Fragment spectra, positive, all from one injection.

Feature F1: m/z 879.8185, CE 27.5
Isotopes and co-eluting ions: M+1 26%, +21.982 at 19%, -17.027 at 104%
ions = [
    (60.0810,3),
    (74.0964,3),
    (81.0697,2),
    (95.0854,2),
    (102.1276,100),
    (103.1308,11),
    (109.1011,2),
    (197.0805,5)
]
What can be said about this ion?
Ion formula probably C55H108NO6+. The selected precursor is its M+1 isotope peak. (p = 0.75). RT 23.9 min.

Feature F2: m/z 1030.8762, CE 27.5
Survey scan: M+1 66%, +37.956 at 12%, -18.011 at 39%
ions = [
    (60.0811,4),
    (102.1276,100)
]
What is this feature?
Ion formula probably C67H116NO6+. (p = 0.72). RT 23.8 min.

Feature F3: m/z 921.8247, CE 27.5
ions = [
    (57.0702,31,"C4H9+"),
    (67.0543,68,"C5H7+"),
    (69.0699,38,"C5H9+"),
    (71.0855,29,"C5H11+"),
    (81.0698,97,"C6H9+"),
    (83.0854,42,"C6H11+"),
    (91.0540,34,"C7H7+"),
    (93.0697,40,"C7H9+"),
    (95.0854,100,"C7H11+"),
    (97.1011,30,"C7H13+"),
    (105.0698,30,"C8H9+"),
    (107.0852,29,"C8H11+"),
    (109.1011,59,"C8H13+"),
    (119.0853,36,"C9H11+"),
    (121.1009,46,"C9H13+"),
    (123.1167,32,"C9H15+"),
    (131.0854,30,"C10H11+"),
    (133.1009,33,"C10H13+"),
    (135.1166,33,"C10H15+"),
    (575.5026,32,"C37H67O4+"),
    (576.5060,38),
    (601.5187,36,"C39H69O4+")
]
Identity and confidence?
Ion formula probably C61H109O5+. The spectrum may be mixed. RT 23.9 min.

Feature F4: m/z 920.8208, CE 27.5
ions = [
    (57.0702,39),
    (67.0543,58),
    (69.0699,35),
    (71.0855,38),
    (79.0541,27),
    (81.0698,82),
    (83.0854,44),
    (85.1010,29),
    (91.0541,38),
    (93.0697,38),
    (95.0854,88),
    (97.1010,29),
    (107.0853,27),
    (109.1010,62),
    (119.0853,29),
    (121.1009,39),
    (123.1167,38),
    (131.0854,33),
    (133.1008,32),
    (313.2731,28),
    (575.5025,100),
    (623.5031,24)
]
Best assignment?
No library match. Formula: undetermined. Small ions: 133.1008 C10H13+, 131.0854 C10H11+, 123.1167 C9H15+, 121.1009 C9H13+, 119.0853 C9H11+, 109.1010 C8H13+, 107.0853 C8H11+, 97.1010 C7H13+, 95.0854 C7H11+, 93.0697 C7H9+, 91.0541 C7H7+, 85.1010 C6H13+, 83.0854 C6H11+, 81.0698 C6H9+, 79.0541 C6H7+, 71.0855 C5H11+, 69.0699 C5H9+, 67.0543 C5H7+, 57.0702 C4H9+. Commonly read as 91.0541 (benzyl or tropylium), though other structures fit. The spectrum may be mixed. RT 23.9 min.

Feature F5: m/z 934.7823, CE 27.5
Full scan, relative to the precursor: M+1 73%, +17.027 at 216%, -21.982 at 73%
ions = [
    (67.0543,30,"C5H7+"),
    (69.0700,26,"C5H9+"),
    (71.0854,15,"C5H11+"),
    (79.0540,21,"C6H7+"),
    (81.0698,49,"C6H9+"),
    (83.0854,32,"C6H11+"),
    (88.1120,23),
    (91.0540,19,"C7H7+"),
    (93.0697,24,"C7H9+"),
    (95.0853,54,"C7H11+"),
    (97.1011,21,"C7H13+"),
    (102.1275,100),
    (103.1306,18),
    (107.0853,15,"C8H11+"),
    (109.1011,35,"C8H13+"),
    (117.0696,16,"C9H9+"),
    (119.0854,20,"C9H11+"),
    (121.1010,30,"C9H13+"),
    (123.1162,16,"C9H15+"),
    (135.1166,25,"C10H15+"),
    (264.2675,54,"C18H34N+"),
    (589.5192,47,"C38H69O4+")
]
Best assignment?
Ion formula probably C60H104NO6+. (p = 0.85). RT 23.9 min.

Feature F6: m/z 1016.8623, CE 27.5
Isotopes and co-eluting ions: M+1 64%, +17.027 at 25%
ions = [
    (60.0810,1),
    (88.1120,100),
    (102.1273,3),
    (170.0804,4,"C8H12NO3+"),
    (188.0912,16,"C8H14NO4+"),
    (189.0944,1)
]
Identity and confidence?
Ion formula probably C66H114NO6+. (p = 0.51). RT 23.8 min.

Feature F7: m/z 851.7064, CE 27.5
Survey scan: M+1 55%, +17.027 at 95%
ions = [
    (57.0701,7,"C4H9+"),
    (67.0543,10,"C5H7+"),
    (69.0701,11,"C5H9+"),
    (74.0964,66),
    (75.0998,6),
    (81.0699,18,"C6H9+"),
    (83.0854,17,"C6H11+"),
    (88.1120,20),
    (95.0854,17,"C7H11+"),
    (97.1010,12,"C7H13+"),
    (102.1276,20),
    (109.1010,10,"C8H13+"),
    (121.1009,14,"C9H13+"),
    (123.1166,7,"C9H15+"),
    (135.1165,12,"C10H15+"),
    (149.1326,6,"C11H17+"),
    (547.4700,18),
    (569.4530,23,"C35H62NaO4+"),
    (575.5022,37),
    (578.5146,8),
    (597.4843,44,"C37H66NaO4+"),
    (851.7076,100,"C53H96NaO6+ precursor")
]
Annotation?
Ion formula probably C53H96NaO6+. Likely class: Glycerolipids. (p = 0.78). RT 23.9 min.

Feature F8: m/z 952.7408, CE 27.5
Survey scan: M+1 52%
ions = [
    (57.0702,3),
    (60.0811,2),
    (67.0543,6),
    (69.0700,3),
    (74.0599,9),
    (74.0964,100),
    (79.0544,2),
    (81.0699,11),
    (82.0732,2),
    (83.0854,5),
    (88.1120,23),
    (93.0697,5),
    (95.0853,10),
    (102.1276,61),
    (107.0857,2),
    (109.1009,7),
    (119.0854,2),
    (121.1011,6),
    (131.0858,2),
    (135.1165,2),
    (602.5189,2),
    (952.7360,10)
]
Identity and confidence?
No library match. Formula: undetermined. Small ions: 121.1011 C9H13+, 109.1009 C8H13+, 102.1276 C6H16N+, 95.0853 C7H11+, 93.0697 C7H9+, 88.1120 C5H14N+, 83.0854 C6H11+, 81.0699 C6H9+, 74.0964 C4H12N+, 74.0599 C3H8NO+, 67.0543 C5H7+. RT 23.8 min.

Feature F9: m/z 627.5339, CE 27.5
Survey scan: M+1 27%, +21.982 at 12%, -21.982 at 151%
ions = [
    (55.0546,9,"C4H7+"),
    (57.0701,27,"C4H9+"),
    (67.0543,76,"C5H7+"),
    (69.0699,43,"C5H9+"),
    (71.0856,31,"C5H11+"),
    (79.0541,26,"C6H7+"),
    (81.0698,91,"C6H9+"),
    (83.0852,41,"C6H11+"),
    (85.1011,21,"C6H13+"),
    (91.0540,26,"C7H7+"),
    (93.0697,43,"C7H9+"),
    (95.0854,100,"C7H11+"),
    (97.1008,27,"C7H13+"),
    (107.0853,25,"C8H11+"),
    (109.1011,54,"C8H13+"),
    (119.0852,23,"C9H11+"),
    (121.1011,42,"C9H13+"),
    (123.1164,28,"C9H15+"),
    (133.1008,19,"C10H13+"),
    (135.1164,25,"C10H15+"),
    (341.3038,33,"C21H41O3+"),
    (627.5340,55,"C41H71O4+ precursor")
]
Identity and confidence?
Ion C41H71O4+, likely [M+H-H2O]+ of C41H72O5; structure open. Likely class: Glycerolipids. (p = 0.87). RT 23.9 min.

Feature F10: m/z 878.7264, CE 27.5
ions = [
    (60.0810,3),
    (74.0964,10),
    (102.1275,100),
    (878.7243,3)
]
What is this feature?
Ion formula probably C55H98NaO6+. The selected precursor is its M+1 isotope peak. The spectrum may be mixed. RT 23.9 min.

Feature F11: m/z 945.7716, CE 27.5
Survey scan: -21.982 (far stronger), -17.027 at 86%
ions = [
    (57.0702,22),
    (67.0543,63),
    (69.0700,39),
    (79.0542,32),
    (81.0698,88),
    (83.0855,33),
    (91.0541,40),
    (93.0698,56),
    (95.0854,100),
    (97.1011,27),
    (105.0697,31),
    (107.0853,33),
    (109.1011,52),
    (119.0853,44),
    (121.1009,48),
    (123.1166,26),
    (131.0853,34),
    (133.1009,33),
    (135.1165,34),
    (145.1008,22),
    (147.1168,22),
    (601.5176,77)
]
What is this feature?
Ion formula probably C61H102NO6+. RT 23.9 min.

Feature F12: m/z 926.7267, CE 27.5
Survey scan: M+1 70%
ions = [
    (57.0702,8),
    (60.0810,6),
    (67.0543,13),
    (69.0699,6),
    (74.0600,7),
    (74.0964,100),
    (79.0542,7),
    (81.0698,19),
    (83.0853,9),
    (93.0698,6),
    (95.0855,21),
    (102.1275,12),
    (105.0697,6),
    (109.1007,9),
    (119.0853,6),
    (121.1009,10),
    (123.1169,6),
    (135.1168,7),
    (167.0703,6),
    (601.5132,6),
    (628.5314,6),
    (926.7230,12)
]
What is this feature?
The ion is C59H98NaO6+. The selected precursor is its M+1 isotope peak. RT 23.8 min.

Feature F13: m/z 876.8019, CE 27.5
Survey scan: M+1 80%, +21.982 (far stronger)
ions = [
    (57.0702,2),
    (67.0543,3),
    (69.0700,2),
    (74.0600,3),
    (74.0964,100),
    (81.0698,4,"C6H9+"),
    (83.0854,2),
    (88.1119,3),
    (95.0854,4,"C7H11+"),
    (97.1012,2),
    (102.1276,4),
    (109.1010,2),
    (121.1010,2),
    (135.1163,2),
    (575.4937,2),
    (576.4962,3),
    (577.5067,4),
    (578.5092,2),
    (579.5135,2),
    (603.5262,2),
    (604.5291,2),
    (605.5316,2)
]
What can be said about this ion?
Ion formula probably C55H106NO6+. Likely class: Glycerolipids. This scan alone may not settle the call. (p = 0.84). RT 23.9 min.

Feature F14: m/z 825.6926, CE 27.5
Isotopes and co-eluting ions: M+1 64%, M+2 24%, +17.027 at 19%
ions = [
    (57.0702,9,"C4H9+"),
    (69.0701,7,"C5H9+"),
    (71.0856,7,"C5H11+"),
    (74.0965,7),
    (81.0698,15,"C6H9+"),
    (83.0855,11,"C6H11+"),
    (95.0853,13,"C7H11+"),
    (97.1011,8,"C7H13+"),
    (109.1011,10,"C8H13+"),
    (121.1010,7,"C9H13+"),
    (135.1168,9,"C10H15+"),
    (184.0731,7),
    (237.2216,7,"C16H29O+"),
    (543.4340,8),
    (547.4716,17,"C35H63O4+"),
    (549.4865,36),
    (551.4960,7),
    (552.4963,10),
    (569.4533,18,"C35H62NaO4+"),
    (571.4690,31),
    (597.4814,7),
    (825.6922,100,"C51H94NaO6+ precursor")
]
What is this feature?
Ion formula probably C51H94NaO6+. RT 23.9 min.

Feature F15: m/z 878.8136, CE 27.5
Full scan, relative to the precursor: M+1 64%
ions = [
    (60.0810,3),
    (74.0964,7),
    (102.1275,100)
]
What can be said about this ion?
Ion formula probably C55H108NO6+. This scan alone may not settle the call. (p = 0.81). RT 23.9 min.

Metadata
MS platform: Thermo Q Exactive Orbitrap
Method: positive mode
Run type: pooled QC
This injection: genotype: CHCHD10 S55L Het; material: Heart; treatment: Control Diet; sample source: Heart
Project: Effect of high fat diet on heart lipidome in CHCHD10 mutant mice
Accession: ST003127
